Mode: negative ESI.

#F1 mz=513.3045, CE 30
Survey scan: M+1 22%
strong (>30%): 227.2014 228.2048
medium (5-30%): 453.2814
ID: Best ion formula, uncertain: C23H47NO9P-. The selected precursor is its M+1 isotope peak. RT = 109 s

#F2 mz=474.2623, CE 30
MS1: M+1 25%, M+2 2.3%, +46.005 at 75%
strong (>30%): 277.2174 [C18H29O2-]
weak (<5%): 196.0380 [C5H11NO5P-]
ID: A weak lead: LPE 18:3, C23H42NO7P, [M-H]-. Estimated probability 0.51. RT = 110 s

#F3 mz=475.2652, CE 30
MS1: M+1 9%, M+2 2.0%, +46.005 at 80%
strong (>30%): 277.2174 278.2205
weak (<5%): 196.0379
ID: Composition C23H41NO7P-; not identified further. The selected precursor is its M+1 isotope peak. RT = 110 s

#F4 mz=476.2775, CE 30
strong (>30%): 277.2173 [C18H29O2-] 278.2206 279.2233 476.2779 [C23H43NO7P- precursor]
medium (5-30%): 78.9588 [O3P-] 152.9956 [C3H6O5P-] 171.0062 [C3H8O6P-] 402.2410 [C20H37NO5P- (loss of C3H6O2)]
weak (<5%): 196.0378 [C5H11NO5P-]
ID: Best ion formula, uncertain: C23H43NO7P-. Class: Glycerophospholipids. Estimated probability 0.74. The spectrum may be mixed. RT = 111 s

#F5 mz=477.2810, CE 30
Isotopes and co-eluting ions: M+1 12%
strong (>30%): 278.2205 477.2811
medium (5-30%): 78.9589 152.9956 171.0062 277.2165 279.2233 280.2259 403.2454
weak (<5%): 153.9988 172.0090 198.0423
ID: Best ion formula, uncertain: C23H43NO7P-. Class: Glycerophospholipids. The selected precursor is its M+1 isotope peak. Estimated probability 0.72. RT = 111 s

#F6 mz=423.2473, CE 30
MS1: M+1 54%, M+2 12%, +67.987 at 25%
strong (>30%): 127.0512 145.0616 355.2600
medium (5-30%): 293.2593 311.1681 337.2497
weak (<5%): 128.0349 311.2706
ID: No confident formula. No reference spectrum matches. RT = 115 s

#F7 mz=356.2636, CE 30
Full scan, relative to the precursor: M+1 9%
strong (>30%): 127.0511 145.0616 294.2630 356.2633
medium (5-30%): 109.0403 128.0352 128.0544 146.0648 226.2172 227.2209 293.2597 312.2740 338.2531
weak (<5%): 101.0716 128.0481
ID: Composition C19H35N2O4-; not identified further. The selected precursor is its M+1 isotope peak. RT = 116 s

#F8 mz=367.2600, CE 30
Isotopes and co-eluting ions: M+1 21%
strong (>30%): 127.0511 [C5H7N2O2-] 145.0616 [C5H9N2O3-] 305.2594 [C19H33N2O- (loss of CH2O3)] 367.2600 [C20H35N2O4- precursor]
medium (5-30%): 101.0716 [C4H9N2O-] 109.0405 [C5H5N2O-] 128.0351 [C5H6NO3-] 323.2702 [C19H35N2O2- (loss of CO2)] 349.2494 [C20H33N2O3- (loss of H2O)]
weak (<5%): 125.0716 [C6H9N2O-]
ID: A weak lead: FA 15:1 amide of glutamine, C20H36N2O4, [M-H]-. Estimated probability 0.62. RT = 118 s

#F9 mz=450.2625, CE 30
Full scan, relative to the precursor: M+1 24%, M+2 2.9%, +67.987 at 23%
strong (>30%): 253.2171 [C16H29O2-]
ID: A weak lead: LPE 16:1, C21H42NO7P, [M-H]-. Estimated probability 0.64. RT = 118 s

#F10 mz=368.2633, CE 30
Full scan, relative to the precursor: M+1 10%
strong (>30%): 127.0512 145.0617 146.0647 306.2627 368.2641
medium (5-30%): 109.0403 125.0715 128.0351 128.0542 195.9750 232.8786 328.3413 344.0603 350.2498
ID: A weak lead: FA 15:1 amide of glutamine, C20H36N2O4, [M-H]-. The selected precursor is its M+1 isotope peak. Estimated probability 0.57. RT = 118 s

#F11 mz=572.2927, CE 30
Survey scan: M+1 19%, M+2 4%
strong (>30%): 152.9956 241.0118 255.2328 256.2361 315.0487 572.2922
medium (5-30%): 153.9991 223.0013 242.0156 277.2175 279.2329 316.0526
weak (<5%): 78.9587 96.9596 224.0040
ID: Composition C25H48O12P-; not identified further. Class: Glycerophospholipids. The selected precursor is its M+1 isotope peak. Estimated probability 0.98. RT = 122 s

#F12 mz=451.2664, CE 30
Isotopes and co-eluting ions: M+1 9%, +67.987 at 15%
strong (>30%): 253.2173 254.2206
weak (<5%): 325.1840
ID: Composition C21H41NO7P-; not identified further. The selected precursor is its M+1 isotope peak. RT = 122 s

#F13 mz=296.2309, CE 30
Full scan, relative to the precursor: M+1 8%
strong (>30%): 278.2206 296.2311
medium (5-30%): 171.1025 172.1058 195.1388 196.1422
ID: Composition C18H31O3-; not identified further. The selected precursor is its M+1 isotope peak. RT = 123 s

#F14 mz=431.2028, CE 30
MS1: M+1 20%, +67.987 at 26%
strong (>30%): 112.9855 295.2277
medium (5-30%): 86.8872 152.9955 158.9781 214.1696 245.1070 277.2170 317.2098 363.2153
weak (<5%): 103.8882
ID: Likely magnesium adduct ion: MgC15H36N2O8Cl-. Estimated probability 0.53. RT = 124 s

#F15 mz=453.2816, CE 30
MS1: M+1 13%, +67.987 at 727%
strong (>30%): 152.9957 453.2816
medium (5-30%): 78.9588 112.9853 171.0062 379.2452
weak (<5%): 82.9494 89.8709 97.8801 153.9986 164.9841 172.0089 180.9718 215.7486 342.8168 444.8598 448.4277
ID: Composition C21H43NO7P-; not identified further. Class: Glycerophospholipids. The selected precursor is its M+1 isotope peak. Estimated probability 0.98. RT = 124 s

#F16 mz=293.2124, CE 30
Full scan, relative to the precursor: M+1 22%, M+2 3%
strong (>30%): 96.9599 113.0970 [C7H13O-] 221.1545 [C14H21O2- (loss of C4H8O)] 236.1052 293.2118 [C18H29O3- precursor]
medium (5-30%): 167.1078 [C10H15O2-] 179.1077 [C11H15O2-] 195.1387 [C12H19O2- (loss of C6H10O)] 220.1467 [C14H20O2-•] 249.2223 [C17H29O- (loss of CO2)]
weak (<5%): 109.0654 [C7H9O-] 135.1174 [C10H15-] 139.1125 [C9H15O-] 192.1153
ID: A weak lead: FA 18:3;O, C18H30O3, [M-H]-. Estimated probability 0.50. RT = 125 s

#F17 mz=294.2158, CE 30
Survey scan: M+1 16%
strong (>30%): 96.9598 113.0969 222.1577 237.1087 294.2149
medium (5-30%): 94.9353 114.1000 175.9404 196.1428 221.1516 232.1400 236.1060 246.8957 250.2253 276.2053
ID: Composition C18H29O3-; not identified further. The selected precursor is its M+1 isotope peak. RT = 125 s

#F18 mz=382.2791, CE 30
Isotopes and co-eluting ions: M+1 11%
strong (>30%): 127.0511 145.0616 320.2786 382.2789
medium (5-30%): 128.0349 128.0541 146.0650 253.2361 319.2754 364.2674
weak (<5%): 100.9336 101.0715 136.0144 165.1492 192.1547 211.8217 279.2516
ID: Composition C21H37N2O4-; not identified further. Class: Carboxylic acids and derivatives. The selected precursor is its M+1 isotope peak. Estimated probability 0.97. RT = 126 s

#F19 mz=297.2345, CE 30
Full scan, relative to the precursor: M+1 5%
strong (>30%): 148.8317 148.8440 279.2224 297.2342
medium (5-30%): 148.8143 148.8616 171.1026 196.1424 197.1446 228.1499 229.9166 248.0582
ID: Best ion formula, uncertain: C18H31O3-. The selected precursor is its M+2 isotope peak. RT = 126 s

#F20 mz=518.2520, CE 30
strong (>30%): 152.9957 [C3H6O5P-] 279.2328 [C18H31O2-]
medium (5-30%): 253.2171 [C16H29O2-] 382.2787 431.2201 [C21H36O7P- (loss of C3H5NO2)]
ID: Probably LPS 18:3, C24H42NO9P, as [M-H]-. A better scan would help confirm this. Estimated probability 0.80. The spectrum may be mixed. RT = 127 s

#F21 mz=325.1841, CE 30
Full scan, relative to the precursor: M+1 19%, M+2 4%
strong (>30%): 325.1841 [C18H29O3S- precursor]
weak (<5%): 183.0119 [C8H7O3S-] 184.0196 [C8H8O3S-•]
ID: Tentatively 4-dodecan-4-ylbenzenesulfonic acid, CCCCCCCCC(CCC)c1ccc(S(=O)(=O)O)cc1 or a related isomer (C18H30O3S, [M-H]-). Class: Benzene and substituted derivatives. Estimated probability 0.51. RT = 128 s.
Structure candidates for C18H30O3S [M-H]-, most likely first: 4-dodecan-2-ylbenzenesulfonic acid, CCCCCCCCCCC(C)c1ccc(S(=O)(=O)O)cc1: 0.18; 4-dodecan-3-ylbenzenesulfonic acid, CCCCCCCCCC(CC)c1ccc(S(=O)(=O)O)cc1: 0.12; 4-dodecan-4-ylbenzenesulfonic acid, CCCCCCCCC(CCC)c1ccc(S(=O)(=O)O)cc1: 0.05; 4-dodecan-5-ylbenzenesulfonic acid, CCCCCCCC(CCCC)c1ccc(S(=O)(=O)O)cc1: 0.03; other: 0.62

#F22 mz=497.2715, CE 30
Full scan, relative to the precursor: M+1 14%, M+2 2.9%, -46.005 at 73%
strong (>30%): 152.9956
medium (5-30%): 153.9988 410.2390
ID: Composition C22H43NO9P-; not identified further. Class: Glycerophospholipids. The selected precursor is its M+1 isotope peak. Estimated probability 0.98. RT = 128 s

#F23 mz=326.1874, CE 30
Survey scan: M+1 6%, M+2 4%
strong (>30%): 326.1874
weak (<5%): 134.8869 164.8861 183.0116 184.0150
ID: Composition C18H29O3S-; not identified further. The selected precursor is its M+1 isotope peak. RT = 128 s

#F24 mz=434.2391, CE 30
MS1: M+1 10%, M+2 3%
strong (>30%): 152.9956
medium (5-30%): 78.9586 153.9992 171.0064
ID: Probably LPA 18:2, C21H39O7P, as [M-H]-. The selected precursor is its M+1 isotope peak. Estimated probability 0.76. RT = 129 s

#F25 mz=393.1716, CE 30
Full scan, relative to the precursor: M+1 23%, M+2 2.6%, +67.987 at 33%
strong (>30%): 325.1841 [C18H29O3S- (loss of CHNaO2)]
weak (<5%): 116.9282
ID: C19H30NaO5S-; most likely C18H30O3S as [M-H+HCOONa]-. No structure assigned. Class: Benzene and substituted derivatives. This ion alone may not settle the call. Estimated probability 0.88. RT = 129 s

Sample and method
Source: Helicoverpa armigera
MS platform: Thermo Fusion Tribrid Orbitrap
Sample: material: whole larvae; medium: artificial diet; time: early response (0.5-6 h); method: negative mode; treatment: artificial diet with rCanPI-7 protease inhibitor; sample source: Early
Title: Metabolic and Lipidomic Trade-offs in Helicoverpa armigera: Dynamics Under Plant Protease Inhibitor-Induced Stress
